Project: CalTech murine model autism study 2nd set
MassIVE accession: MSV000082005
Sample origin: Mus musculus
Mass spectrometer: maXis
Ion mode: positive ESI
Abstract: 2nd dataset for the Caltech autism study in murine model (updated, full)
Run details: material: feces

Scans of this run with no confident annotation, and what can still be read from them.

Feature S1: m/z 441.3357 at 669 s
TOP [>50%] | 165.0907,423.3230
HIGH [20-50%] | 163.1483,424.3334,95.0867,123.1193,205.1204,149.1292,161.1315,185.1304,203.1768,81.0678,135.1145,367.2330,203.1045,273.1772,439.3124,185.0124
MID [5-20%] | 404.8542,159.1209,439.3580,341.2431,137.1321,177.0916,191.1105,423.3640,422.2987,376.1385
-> Composition C29H45O3+; not identified further. Much of the strong signal is not assigned to this ion.

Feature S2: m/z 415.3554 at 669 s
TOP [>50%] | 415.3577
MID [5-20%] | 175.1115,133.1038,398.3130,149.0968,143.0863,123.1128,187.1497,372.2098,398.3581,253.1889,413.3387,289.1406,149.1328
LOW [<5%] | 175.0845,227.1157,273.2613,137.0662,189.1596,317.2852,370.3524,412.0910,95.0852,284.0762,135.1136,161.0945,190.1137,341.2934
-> Ion formula probably C28H47O2+.

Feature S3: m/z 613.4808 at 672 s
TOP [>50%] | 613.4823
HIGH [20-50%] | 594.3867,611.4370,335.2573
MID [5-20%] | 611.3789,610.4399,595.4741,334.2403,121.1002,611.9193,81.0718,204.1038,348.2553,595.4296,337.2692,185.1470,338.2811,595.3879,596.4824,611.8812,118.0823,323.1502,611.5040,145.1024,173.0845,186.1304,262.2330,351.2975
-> Ion formula probably C39H65O5+.

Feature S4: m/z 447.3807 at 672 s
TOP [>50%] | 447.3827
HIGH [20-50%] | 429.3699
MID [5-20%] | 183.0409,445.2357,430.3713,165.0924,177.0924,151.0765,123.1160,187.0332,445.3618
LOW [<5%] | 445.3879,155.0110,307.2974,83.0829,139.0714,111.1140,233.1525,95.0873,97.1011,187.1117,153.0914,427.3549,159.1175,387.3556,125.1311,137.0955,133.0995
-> Ion formula probably C29H51O3+.

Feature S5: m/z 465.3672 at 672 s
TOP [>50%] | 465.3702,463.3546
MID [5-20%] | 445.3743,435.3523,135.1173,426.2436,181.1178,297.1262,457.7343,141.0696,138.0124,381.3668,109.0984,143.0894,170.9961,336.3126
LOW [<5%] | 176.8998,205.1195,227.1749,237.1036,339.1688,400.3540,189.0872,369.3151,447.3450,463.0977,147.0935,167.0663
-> Ion formula probably C30H50NaO2+. A better scan would help confirm this.

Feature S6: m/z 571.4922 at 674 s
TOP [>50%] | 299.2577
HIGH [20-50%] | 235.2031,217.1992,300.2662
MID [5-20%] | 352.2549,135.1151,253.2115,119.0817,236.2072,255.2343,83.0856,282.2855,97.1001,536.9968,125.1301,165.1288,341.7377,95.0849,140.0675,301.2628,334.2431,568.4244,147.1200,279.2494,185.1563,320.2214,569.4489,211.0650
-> Ion formula probably C34H67O6+.
Peaks: m/z 83.0856 C6H11+; m/z 95.0849 C7H11+; m/z 97.1001 C7H13+; m/z 235.2031 C16H27O+; m/z 299.2577 C18H35O3+
Possible structures for C34H66O6 [M+H]+ (probability): 2-(16-hydroxyhexadecanoyloxy)ethyl 16-hydroxyhexadecanoate, O=C(CCCCCCCCCCCCCCCO)OCCOC(=O)CCCCCCCCCCCCCCCO (7%); 1-(16-hydroxyhexadecanoyloxy)ethyl 16-hydroxyhexadecanoate, CC(OC(=O)CCCCCCCCCCCCCCCO)OC(=O)CCCCCCCCCCCCCCCO (4%); other (89%)

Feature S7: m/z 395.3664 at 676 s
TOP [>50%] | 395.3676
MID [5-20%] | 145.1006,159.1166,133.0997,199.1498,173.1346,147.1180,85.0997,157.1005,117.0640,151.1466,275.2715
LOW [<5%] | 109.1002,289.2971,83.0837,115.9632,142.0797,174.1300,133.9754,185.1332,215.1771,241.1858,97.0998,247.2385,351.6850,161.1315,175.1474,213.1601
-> Composition C29H47+; not identified further.

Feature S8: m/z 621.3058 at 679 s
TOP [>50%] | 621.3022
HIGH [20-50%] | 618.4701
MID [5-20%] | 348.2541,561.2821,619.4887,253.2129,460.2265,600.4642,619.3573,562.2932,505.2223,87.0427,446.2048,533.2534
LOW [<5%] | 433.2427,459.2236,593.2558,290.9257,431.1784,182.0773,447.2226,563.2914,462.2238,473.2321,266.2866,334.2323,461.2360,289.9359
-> Ion formula probably C37H41N4O5+. A better scan would help confirm this.
